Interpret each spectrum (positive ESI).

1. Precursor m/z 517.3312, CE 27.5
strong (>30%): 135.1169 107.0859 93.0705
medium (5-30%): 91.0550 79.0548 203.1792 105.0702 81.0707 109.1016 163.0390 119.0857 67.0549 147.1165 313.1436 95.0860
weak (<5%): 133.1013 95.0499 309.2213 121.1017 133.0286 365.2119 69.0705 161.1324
Candidate ion formulas, none certain: C34H45O4+ (score 0.79, explains 84%). Under C34H45O4+: assigned ions: 135.1169 C10H15+, 107.0859 C8H11+, 93.0705 C7H9+.

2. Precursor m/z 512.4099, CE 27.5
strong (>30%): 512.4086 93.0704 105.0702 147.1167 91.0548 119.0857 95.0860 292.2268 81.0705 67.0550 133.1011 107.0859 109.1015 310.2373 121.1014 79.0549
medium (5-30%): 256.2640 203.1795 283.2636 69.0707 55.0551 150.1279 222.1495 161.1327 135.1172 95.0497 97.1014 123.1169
Fragments: 147.1167 C11H15+, 105.0702 C8H9+, 93.0704 C7H9+. Tentative composition C33H54NO3+.

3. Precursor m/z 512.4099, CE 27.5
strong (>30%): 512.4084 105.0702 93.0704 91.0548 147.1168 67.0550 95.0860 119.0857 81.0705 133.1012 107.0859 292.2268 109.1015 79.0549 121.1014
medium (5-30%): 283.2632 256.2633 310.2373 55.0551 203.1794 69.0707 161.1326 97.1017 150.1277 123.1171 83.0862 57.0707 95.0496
Fragment formulas: 105.0702 C8H9+, 93.0704 C7H9+. Tentative composition C33H54NO3+.

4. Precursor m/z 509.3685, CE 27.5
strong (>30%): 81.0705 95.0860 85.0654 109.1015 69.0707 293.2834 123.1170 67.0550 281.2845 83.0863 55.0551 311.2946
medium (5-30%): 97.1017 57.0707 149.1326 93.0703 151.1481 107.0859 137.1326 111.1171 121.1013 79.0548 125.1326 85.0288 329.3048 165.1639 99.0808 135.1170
Precursor loses C6H12O6 to 329.3048. Fragments: 95.0860 C7H11+, 81.0705 C6H9+. Tentative composition C26H53O9+.

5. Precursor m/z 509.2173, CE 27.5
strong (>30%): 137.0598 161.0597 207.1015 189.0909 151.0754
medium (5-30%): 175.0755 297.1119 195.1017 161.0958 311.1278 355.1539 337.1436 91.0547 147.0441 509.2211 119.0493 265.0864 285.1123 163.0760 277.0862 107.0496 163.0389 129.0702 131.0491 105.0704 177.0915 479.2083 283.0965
Assigned ions: 207.1015 C12H15O3+, 189.0909 C12H13O2+, 175.0755 C11H11O2+, 161.0597 C10H9O2+, 151.0754 C9H11O2+, 137.0598 C8H9O2+. Likely formula C29H32O8 ([M+H]+, ion C29H33O8+).

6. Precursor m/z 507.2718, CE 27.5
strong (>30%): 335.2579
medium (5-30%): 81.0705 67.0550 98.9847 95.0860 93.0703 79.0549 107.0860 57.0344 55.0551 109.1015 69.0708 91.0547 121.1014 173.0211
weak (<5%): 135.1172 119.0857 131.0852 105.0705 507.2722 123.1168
Fragment formulas: 335.2579 C21H35O3+, 98.9847 H4O4P+, 95.0860 C7H11+, 93.0703 C7H9+, 81.0705 C6H9+, 67.0550 C5H7+. Likely the lipid LPG 18:3 (C24H43O9P, [M+H]+).

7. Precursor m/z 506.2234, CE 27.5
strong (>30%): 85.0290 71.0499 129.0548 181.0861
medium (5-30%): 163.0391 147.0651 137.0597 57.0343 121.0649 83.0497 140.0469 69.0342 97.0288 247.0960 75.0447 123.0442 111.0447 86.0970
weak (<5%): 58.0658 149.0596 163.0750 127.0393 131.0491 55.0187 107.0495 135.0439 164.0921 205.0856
Fragments: 181.0861 C10H13O3+, 129.0548 C6H9O3+, 85.0290 C4H5O2+, 71.0499 C4H7O+. Tentatively C=CCc1cc(OC)c(O)c(OC2OC(COC3OC(C)C(O)C(O)C3O)C(O)C(O)C2O)c1 or a related isomer (C22H32O12, [M+NH4]+).
Chance of each structure for C22H32O12 [M+NH4]+: C=CCc1cc(OC)c(O)c(OC2OC(COC3OC(C)C(O)C(O)C3O)C(O)C(O)C2O)c1, p=0.32; COc1cc(C=CCO)ccc1OC1OC(COC2OC(C)C(O)C(O)C2O)C(O)C(O)C1O, p=0.03; other, p=0.65

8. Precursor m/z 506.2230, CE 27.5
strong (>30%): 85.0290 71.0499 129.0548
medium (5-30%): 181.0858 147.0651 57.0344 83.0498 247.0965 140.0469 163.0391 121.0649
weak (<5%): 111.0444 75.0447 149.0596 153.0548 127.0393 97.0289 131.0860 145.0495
Assigned ions: 181.0858 C10H13O3+, 147.0651 C6H11O4+, 129.0548 C6H9O3+, 85.0290 C4H5O2+, 71.0499 C4H7O+, 57.0344 C3H5O+. Tentatively C=CCc1cc(OC)c(O)c(OC2OC(COC3OC(C)C(O)C(O)C3O)C(O)C(O)C2O)c1 or a related isomer (C22H32O12, [M+NH4]+).
Chance of each structure for C22H32O12 [M+NH4]+: C=CCc1cc(OC)c(O)c(OC2OC(COC3OC(C)C(O)C(O)C3O)C(O)C(O)C2O)c1, p=0.32; COc1cc(C=CCO)ccc1OC1OC(COC2OC(C)C(O)C(O)C2O)C(O)C(O)C1O, p=0.03; other, p=0.65

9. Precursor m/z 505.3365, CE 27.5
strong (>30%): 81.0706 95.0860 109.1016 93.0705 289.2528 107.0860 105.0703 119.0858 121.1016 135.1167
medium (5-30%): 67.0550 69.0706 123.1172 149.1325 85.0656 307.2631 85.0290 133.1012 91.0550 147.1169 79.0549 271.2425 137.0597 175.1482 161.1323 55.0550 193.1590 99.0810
By mass alone: 135.1167 C10H15+, 121.1016 C9H13+, 119.0858 C9H11+, 109.1016 C8H13+, 107.0860 C8H11+, 105.0703 C8H9+, 95.0860 C7H11+, 93.0705 C7H9+.

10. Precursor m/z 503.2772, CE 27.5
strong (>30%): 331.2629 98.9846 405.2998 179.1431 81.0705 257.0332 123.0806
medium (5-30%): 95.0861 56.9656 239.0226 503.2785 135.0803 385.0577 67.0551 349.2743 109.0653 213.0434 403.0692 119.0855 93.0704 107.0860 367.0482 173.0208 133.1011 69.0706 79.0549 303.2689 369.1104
Precursor loses H3PO4 to 405.2998. Peaks explained: 405.2998 C25H41O4+, 331.2629 C22H35O2+, 98.9846 H4O4P+. Tentative composition C25H44O8P+.

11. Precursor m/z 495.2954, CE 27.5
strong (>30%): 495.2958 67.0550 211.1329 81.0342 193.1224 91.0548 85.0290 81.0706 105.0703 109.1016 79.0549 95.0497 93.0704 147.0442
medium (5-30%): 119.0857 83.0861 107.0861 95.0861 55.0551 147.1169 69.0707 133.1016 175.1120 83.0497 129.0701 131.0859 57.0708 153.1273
Fragments: 211.1329 C12H19O3+, 193.1224 C12H17O2+, 91.0548 C7H7+, 85.0290 C4H5O2+, 81.0342 C5H5O+, 67.0550 C5H7+. Tentative composition C27H43O8+.

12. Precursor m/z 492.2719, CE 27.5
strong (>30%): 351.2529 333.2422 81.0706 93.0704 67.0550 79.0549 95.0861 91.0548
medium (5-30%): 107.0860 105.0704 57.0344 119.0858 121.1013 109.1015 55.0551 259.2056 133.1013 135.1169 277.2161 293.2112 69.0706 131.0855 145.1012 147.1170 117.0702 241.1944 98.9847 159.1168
Precursor loses C2H8NO4P to 351.2529. Fragment formulas: 351.2529 C21H35O4+, 333.2422 C21H33O3+, 93.0704 C7H9+, 81.0706 C6H9+. Tentative composition C23H43NO8P+.

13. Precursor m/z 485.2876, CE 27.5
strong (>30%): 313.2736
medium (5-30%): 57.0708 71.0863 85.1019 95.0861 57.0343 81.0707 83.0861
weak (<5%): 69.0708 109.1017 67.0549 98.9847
Fragments: 313.2736 C19H37O3+, 71.0863 C5H11+, 57.0708 C4H9+. Tentatively the lipid LPG 16:0 (C22H45O9P, [M+H]+).

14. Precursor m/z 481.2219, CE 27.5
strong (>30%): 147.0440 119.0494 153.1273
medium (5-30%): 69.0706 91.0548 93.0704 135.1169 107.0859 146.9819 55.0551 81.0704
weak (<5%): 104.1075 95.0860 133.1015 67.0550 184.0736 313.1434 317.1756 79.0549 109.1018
Main product ions: 153.1273 C10H17O+, 147.0440 C9H7O2+, 119.0494 C8H7O+, 93.0704 C7H9+, 91.0548 C7H7+, 69.0706 C5H9+. Likely formula C28H32O7 ([M+H]+, ion C28H33O7+).

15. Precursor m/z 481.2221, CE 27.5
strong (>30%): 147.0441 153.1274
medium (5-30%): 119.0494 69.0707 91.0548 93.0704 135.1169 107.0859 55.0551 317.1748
Fragment formulas: 153.1274 C10H17O+, 147.0441 C9H7O2+, 119.0494 C8H7O+, 93.0704 C7H9+, 91.0548 C7H7+, 69.0707 C5H9+. Likely formula C28H32O7 ([M+H]+, ion C28H33O7+).

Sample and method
Organism listed for the study: Michelia maudiae
Acquired on: Q Exactive
Title: Reference metabolome of Michelia maudiae, several tissues, redundant spectra removed
